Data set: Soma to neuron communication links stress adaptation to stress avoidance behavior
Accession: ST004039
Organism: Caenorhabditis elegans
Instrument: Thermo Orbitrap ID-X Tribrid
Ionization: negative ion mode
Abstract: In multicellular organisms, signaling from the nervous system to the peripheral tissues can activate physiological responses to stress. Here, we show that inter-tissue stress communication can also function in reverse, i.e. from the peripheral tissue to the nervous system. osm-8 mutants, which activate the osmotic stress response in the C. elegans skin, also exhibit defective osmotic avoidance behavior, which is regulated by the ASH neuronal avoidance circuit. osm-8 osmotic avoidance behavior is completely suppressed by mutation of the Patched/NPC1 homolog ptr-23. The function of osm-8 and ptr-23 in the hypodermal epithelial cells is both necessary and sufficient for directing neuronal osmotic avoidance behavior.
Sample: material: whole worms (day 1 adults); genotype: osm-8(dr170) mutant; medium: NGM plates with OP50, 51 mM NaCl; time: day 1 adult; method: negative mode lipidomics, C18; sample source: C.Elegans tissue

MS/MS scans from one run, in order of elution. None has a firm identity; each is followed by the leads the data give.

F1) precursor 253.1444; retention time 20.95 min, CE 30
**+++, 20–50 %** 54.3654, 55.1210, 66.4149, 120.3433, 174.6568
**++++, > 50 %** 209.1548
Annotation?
Composition C14H21O4-; not identified further. A better scan would help confirm this. The spectrum may be mixed.

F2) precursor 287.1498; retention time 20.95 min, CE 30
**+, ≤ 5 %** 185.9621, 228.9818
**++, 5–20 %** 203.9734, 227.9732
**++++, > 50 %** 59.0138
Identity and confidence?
Best ion formula, uncertain: C14H23O6-. The spectrum may be mixed.
Peak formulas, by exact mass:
  m/z 59.0138 C2H3O2-

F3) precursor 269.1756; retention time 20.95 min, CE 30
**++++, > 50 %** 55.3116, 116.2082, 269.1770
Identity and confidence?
Composition C15H25O4-; not identified further. A better scan would help confirm this. The spectrum may be mixed.

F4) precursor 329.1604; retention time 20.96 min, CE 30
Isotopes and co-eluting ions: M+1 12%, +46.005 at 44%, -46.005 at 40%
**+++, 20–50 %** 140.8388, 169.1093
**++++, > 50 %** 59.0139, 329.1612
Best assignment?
Best ion formula, uncertain: C16H25O7-.
Peak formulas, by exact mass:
  m/z 59.0139 C2H3O2-
  m/z 329.1612 precursor

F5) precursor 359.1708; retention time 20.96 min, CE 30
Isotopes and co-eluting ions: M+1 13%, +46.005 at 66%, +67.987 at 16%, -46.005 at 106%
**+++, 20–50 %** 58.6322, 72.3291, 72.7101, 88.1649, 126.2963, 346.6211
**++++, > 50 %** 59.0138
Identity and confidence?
Composition C17H27O8-; not identified further. A better scan would help confirm this. Some main peaks are unassigned, so the spectrum may be mixed.

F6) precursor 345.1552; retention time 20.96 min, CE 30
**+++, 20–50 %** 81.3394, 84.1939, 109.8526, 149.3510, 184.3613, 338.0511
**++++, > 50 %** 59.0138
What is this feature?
Best ion formula, uncertain: C16H25O8-. Some main peaks are unassigned, so the spectrum may be mixed. The spectrum may be mixed.

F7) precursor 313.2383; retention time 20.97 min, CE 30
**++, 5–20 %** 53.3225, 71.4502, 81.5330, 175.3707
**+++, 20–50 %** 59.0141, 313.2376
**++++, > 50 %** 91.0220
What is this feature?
Best ion formula, uncertain: C18H33O4-. A better scan would help confirm this. Some main peaks are unassigned, so the spectrum may be mixed. The spectrum may be mixed.

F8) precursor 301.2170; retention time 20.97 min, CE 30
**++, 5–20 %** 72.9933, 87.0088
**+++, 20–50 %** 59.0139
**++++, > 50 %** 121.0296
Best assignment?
Ion C20H29O2-, likely [M-H]- of C20H30O2; structure open. A better scan would help confirm this. The spectrum may be mixed.
Peak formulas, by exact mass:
  m/z 59.0139 C2H3O2-
  m/z 121.0296 C7H5O2-

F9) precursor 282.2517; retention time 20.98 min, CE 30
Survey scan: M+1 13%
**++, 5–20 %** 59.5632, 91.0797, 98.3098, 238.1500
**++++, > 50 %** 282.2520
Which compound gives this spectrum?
Best ion formula, uncertain: C18H33O2-. What was isolated is the M+1 isotope of that ion.

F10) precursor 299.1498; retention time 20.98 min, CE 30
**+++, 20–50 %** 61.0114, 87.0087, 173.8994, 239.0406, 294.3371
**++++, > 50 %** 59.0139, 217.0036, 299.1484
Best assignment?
Composition C15H23O6-; not identified further. A better scan would help confirm this. The spectrum may be mixed.

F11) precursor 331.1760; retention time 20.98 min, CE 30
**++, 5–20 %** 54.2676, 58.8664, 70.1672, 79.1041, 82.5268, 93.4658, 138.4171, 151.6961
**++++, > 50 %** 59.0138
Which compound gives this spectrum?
Best ion formula, uncertain: C16H27O7-. A better scan would help confirm this. Some main peaks are unassigned, so the spectrum may be mixed. The spectrum may be mixed.

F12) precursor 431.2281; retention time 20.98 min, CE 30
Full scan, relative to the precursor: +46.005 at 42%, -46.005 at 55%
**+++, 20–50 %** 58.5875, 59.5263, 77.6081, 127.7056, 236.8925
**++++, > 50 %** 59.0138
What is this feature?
Best ion formula, uncertain: C21H35O9-. Another ion of the same compound would help confirm this. Some main peaks are unassigned, so the spectrum may be mixed.

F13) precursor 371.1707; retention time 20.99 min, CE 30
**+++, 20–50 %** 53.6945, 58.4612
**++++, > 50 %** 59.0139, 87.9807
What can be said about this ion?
Composition C18H27O8-; not identified further. Another ion of the same compound would help confirm this. The spectrum may be mixed.
Peak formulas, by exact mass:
  m/z 59.0139 C2H3O2-

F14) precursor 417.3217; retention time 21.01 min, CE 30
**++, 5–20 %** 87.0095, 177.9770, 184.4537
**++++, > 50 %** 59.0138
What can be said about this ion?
Composition C23H45O6-; not identified further. The spectrum may be mixed.
Peak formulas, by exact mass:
  m/z 59.0138 C2H3O2-
  m/z 87.0095 C3H3O3-

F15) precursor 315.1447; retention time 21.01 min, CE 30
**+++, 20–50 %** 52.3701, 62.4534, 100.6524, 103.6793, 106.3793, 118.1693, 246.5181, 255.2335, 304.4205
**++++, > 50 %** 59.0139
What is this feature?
Best ion formula, uncertain: C15H23O7-. A better scan would help confirm this. Some main peaks are unassigned, so the spectrum may be mixed. The spectrum may be mixed.
